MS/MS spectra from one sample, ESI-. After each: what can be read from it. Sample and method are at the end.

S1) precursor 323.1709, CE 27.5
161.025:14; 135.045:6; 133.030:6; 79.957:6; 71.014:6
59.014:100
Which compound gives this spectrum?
Ion C14H27O8-, likely [M+CH3COO]- of C12H24O6; structure open.
Annotated peaks: 59.014 C2H3O2- | 71.014 C3H3O2- | 133.030 C8H5O2- | 135.045 C8H7O2- | 161.025 C9H5O3-

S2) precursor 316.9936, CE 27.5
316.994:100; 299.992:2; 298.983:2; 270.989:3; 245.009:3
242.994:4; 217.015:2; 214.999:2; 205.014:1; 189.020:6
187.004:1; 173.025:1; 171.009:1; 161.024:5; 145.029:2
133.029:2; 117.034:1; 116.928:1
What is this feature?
Composition C14H5O9-; not identified further.

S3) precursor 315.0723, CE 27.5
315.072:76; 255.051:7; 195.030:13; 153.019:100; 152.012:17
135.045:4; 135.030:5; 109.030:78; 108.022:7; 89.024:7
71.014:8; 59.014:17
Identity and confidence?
Tentatively 2,3-dihydroxybenzoic acid 3-O-glucoside, O=C(O)c1cccc(OC2OC(CO)C(O)C(O)C2O)c1O or a related isomer (C13H16O9, [M-H]-). Likely class: Organooxygen compounds.
Structure candidates for C13H16O9 [M-H]-, most likely first: 2,3-dihydroxybenzoic acid 3-O-glucoside, O=C(O)c1cccc(OC2OC(CO)C(O)C(O)C2O)c1O 0.18 | Protocatechuic acid 3-glucoside, O=C(O)c1ccc(O)c(OC2OC(CO)C(O)C(O)C2O)c1 0.09 | Protocatechuic acid 4-O-beta-glucoside, O=C(O)c1ccc(OC2OC(CO)C(O)C(O)C2O)c(O)c1 0.06 | none of these 0.67
Annotated peaks: 59.014 C2H3O2- | 71.014 C3H3O2- | 89.024 C3H5O3- | 109.030 C6H5O2- | 135.030 C4H7O5- | 135.045 C8H7O2- | 152.012 C7H4O4-• | 153.019 C7H5O4- | 195.030 C9H7O5- | 255.051 C11H11O7- (C2H4O2 lost) | 315.072 C13H15O9- (precursor)

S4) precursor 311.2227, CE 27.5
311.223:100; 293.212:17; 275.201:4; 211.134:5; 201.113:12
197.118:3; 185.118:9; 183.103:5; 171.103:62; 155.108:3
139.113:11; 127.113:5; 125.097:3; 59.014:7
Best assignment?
Ion C18H31O4-, likely [M-H]- of C18H32O4; structure open.
Structure candidates for C18H32O4 [M-H]-, most likely first: CCCCCC1OC1CC1OC1CCCCCCCC(=O)O 0.18 | none of these 0.82
Annotated peaks: 59.014 C2H3O2- | 125.097 C8H13O- | 127.113 C8H15O- | 139.113 C9H15O- | 155.108 C9H15O2- | 171.103 C9H15O3- | 183.103 C10H15O3- | 185.118 C10H17O3- | 197.118 C11H17O3- | 201.113 C10H17O4- | 211.134 C12H19O3- | 293.212 C18H29O3- (H2O lost) | 311.223 C18H31O4- (precursor)

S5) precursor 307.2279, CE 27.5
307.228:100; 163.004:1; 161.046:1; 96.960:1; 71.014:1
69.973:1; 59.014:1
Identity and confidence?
Tentative composition C19H31O3-.

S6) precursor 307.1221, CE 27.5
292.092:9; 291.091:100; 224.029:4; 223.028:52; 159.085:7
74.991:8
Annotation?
Formula candidates: C13H23O6S- 0.66; C16H20ClN2O2- 0.32. The first would be C13H24O6S as [M-H]-. Assuming C13H23O6S-: peaks explained: 291.091 C12H19O6S-, 223.028 C7H11O6S-, 159.085 C8H15OS-, 74.991 C2H3OS-.

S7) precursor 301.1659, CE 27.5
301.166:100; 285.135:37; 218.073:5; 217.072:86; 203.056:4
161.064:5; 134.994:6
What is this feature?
Formula candidates: C15H25O6- 0.87. The first would be C15H26O6 as [M-H]-. Assuming C15H25O6-: fragments: 285.135 C14H21O6-, 217.072 C9H13O6-, 203.056 C8H11O6-, 134.994 C3H3O6-.

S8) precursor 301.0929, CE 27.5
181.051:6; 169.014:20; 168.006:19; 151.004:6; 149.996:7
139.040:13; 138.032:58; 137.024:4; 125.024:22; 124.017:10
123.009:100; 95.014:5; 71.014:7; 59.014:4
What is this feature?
Tentatively Tachioside, COc1cc(OC2OC(CO)C(O)C(O)C2O)ccc1O or a related isomer (C13H18O8, [M-H]-). Likely class: Organooxygen compounds.
Structure candidates for C13H18O8 [M-H]-, most likely first: Tachioside, COc1cc(OC2OC(CO)C(O)C(O)C2O)ccc1O 0.18 | Methoxybenzenediol + O-Hex, COc1cc(O)ccc1OC1OC(CO)C(O)C(O)C1O 0.05 | none of these 0.77
Annotated peaks: 59.014 C2H3O2- | 71.014 C3H3O2- | 95.014 C5H3O2- | 125.024 C6H5O3- | 137.024 C7H5O3- | 138.032 C7H6O3-• | 139.040 C7H7O3- | 168.006 C7H4O5-• | 169.014 C7H5O5- | 181.051 C9H9O4-

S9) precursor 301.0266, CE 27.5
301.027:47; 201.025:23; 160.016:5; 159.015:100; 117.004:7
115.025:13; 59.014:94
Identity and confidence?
By mass alone: 59.014 C2H3O2-. Formula candidates: C7H14N2O7PS- 0.19.

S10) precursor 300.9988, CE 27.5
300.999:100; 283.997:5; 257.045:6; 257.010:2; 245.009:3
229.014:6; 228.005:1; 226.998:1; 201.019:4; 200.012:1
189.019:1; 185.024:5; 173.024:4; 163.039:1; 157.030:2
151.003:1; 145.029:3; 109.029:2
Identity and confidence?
Composition C14H5O8-; not identified further.

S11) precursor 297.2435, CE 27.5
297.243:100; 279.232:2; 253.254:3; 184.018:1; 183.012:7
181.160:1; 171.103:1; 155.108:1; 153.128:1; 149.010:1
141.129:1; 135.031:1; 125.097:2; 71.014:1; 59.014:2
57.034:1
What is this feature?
Mass differences fit H2O to 279.232, CO2 to 253.254. By mass alone: 155.108 C9H15O2-, 141.129 C9H17O-, 125.097 C8H13O-, 71.014 C3H3O2-, 59.014 C2H3O2-, 57.034 C3H5O-.

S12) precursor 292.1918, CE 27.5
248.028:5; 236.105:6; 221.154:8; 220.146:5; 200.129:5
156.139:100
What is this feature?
Likely Nonivamide, CCCCCCCCC(=O)NCc1ccc(O)c(OC)c1 (C17H27NO3, [M-H]-). Likely class: Phenols.
Structure candidates for C17H27NO3 [M-H]-, most likely first: Nonivamide, CCCCCCCCC(=O)NCc1ccc(O)c(OC)c1 0.74 | Nordihydrocapsaicin, COc1cc(CNC(=O)CCCCCC(C)C)ccc1O 0.16 | none of these 0.10
Annotated peaks: 156.139 C9H18NO- from *NC(=O)CCCCCCCC | 200.129 C10H18NO3- (C7H8 lost) | 221.154 C14H21O2- (C3H5NO lost)

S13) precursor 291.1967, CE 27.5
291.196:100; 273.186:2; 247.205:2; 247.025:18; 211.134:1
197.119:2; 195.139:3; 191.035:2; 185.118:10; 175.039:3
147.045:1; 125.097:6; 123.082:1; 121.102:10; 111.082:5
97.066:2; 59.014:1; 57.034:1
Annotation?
Ion C18H27O3-, likely [M-H]- of C18H28O3; structure open.
Annotated peaks: 57.034 C3H5O- | 59.014 C2H3O2- | 97.066 C6H9O- | 111.082 C7H11O- | 121.102 C9H13- | 123.082 C8H11O- | 125.097 C8H13O- | 147.045 C9H7O2- | 185.118 C10H17O3- | 195.139 C12H19O2- (C6H8O lost) | 197.119 C11H17O3- (C7H10 lost) | 211.134 C12H19O3- (C6H8 lost) | 273.186 C18H25O2- (H2O lost) | 291.196 C18H27O3- (precursor)

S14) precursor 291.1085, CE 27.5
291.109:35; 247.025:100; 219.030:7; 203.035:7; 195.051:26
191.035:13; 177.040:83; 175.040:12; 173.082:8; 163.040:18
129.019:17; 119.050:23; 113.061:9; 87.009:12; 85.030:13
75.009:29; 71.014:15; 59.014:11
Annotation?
Tentative composition C12H19O8-.
Structure candidates for C12H20O8 [M-H]-, most likely first: CCC=C(C)C(=O)OC(=O)C(O)C(O)C(O)C(O)CO 0.19 | COC(=O)CCCCC1OC(C(=O)O)C(O)C(O)C1O 0.07 | CC(C)=C(C)C(=O)OC(=O)C(O)C(O)C(O)C(O)CO 0.05 | none of these 0.69
Annotated peaks: 59.014 C2H3O2- | 71.014 C3H3O2- | 75.009 C2H3O3- | 85.030 C4H5O2- | 87.009 C3H3O3- | 113.061 C6H9O2- | 119.050 C8H7O- | 129.019 C5H5O4- | 163.040 C9H7O3- | 173.082 C8H13O4- | 175.040 C10H7O3- | 177.040 C6H9O6- | 191.035 C10H7O4- | 195.051 C6H11O7- (C6H8O lost) | 203.035 C11H7O4- (CH12O4 lost) | 291.109 C12H19O8- (precursor)

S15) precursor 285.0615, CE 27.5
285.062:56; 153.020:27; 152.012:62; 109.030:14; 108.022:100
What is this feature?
Tentatively O=C(O)c1cc(OC2OCC(O)C(O)C2O)ccc1O or a related isomer (C12H14O8, [M-H]-). Likely class: Organooxygen compounds.
Structure candidates for C12H14O8 [M-H]-, most likely first: O=C(O)c1cc(OC2OCC(O)C(O)C2O)ccc1O 0.41 | 2,3-dihydroxybenzoic acid, O=C(O)c1cccc(OC2OCC(O)C(O)C2O)c1O 0.04 | none of these 0.55
Annotated peaks: 108.022 C6H4O2-• | 109.030 C6H5O2- | 152.012 C7H4O4-• | 153.020 C7H5O4- | 285.062 C12H13O8- (precursor)

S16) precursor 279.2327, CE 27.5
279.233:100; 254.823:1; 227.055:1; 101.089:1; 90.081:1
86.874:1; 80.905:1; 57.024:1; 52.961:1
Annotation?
Tentative composition C18H31O2-.

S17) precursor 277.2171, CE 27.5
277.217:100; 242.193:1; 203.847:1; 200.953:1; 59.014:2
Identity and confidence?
Ion C18H29O2-, likely [M-H]- of C18H30O2; structure open.

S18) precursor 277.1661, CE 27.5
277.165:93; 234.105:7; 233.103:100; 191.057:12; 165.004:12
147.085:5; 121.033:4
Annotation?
Formula candidates: C13H25O6- 0.42.

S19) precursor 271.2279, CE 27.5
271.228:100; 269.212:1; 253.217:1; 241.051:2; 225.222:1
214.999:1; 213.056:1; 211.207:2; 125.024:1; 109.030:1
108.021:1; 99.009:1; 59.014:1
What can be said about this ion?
Composition C16H31O3-; not identified further.

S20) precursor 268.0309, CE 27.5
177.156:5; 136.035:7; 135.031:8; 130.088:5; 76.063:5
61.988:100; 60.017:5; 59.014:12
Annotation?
Formula candidates: C7H10NO10- 0.70. Assuming C7H10NO10-: peaks explained: 135.031 C4H7O5-, 59.014 C2H3O2-.

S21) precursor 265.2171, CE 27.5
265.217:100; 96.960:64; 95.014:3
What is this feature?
Tentative composition C17H29O2-.

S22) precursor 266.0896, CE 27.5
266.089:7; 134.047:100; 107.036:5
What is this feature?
Likely Adenosine, Nc1ncnc2c1ncn2C1OC(CO)C(O)C1O (C10H13N5O4, [M-H]-).
Structure candidates for C10H13N5O4 [M-H]-, most likely first: Adenosine, Nc1ncnc2c1ncn2C1OC(CO)C(O)C1O 0.78 | none of these 0.22
Annotated peaks: 107.036 C4H3N4- | 134.047 C5H4N5- deprotonated adenine | 266.089 C10H12N5O4- (precursor)

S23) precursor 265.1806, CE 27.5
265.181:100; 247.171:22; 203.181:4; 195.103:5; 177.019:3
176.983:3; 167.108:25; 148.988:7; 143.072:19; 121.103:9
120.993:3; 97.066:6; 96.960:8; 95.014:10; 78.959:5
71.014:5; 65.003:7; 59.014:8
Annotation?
A weak lead: FA 16:3;O, C16H26O3, [M-H]-.
Annotated peaks: 59.014 C2H3O2- | 65.003 C4HO- | 71.014 C3H3O2- | 95.014 C5H3O2- | 97.066 C6H9O- | 121.103 C9H13- | 143.072 C7H11O3- | 167.108 C10H15O2- (C6H10O lost) | 195.103 C11H15O3- (C5H10 lost) | 203.181 C15H23- (CH2O3 lost) | 247.171 C16H23O2- (H2O lost) | 265.181 C16H25O3- (precursor)

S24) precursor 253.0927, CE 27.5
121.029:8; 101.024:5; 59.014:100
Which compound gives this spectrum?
Tentative composition C9H17O8-.
Annotated peaks: 59.014 C2H3O2- | 101.024 C4H5O3- | 121.029 C7H5O2-

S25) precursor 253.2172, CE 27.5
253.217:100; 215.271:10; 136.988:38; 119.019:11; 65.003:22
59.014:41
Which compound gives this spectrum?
Tentative composition C16H29O2-.
Annotated peaks: 59.014 C2H3O2- | 65.003 C4HO- | 253.217 C16H29O2- (precursor)

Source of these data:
Study organism: Rosa multiflora
Acquired on: Q Exactive
Study: Reference metabolome of Rosa multiflora, several tissues, redundant spectra removed
